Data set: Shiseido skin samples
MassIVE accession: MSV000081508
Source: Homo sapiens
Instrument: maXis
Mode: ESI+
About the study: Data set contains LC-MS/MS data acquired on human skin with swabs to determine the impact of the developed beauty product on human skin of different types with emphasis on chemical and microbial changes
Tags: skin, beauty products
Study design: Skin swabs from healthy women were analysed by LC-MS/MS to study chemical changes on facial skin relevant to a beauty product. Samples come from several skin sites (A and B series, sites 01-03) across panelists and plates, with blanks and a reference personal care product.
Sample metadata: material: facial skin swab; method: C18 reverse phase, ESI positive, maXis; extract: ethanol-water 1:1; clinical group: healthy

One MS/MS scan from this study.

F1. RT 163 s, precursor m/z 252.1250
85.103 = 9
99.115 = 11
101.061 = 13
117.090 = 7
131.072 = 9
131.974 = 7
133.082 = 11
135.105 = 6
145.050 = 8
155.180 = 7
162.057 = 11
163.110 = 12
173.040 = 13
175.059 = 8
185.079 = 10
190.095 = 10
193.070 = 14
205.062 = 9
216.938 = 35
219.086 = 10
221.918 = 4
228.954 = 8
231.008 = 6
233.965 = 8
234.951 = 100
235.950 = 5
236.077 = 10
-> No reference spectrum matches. No confident formula. By mass alone: 99.115 C7H15+, 85.103 C6H13+.
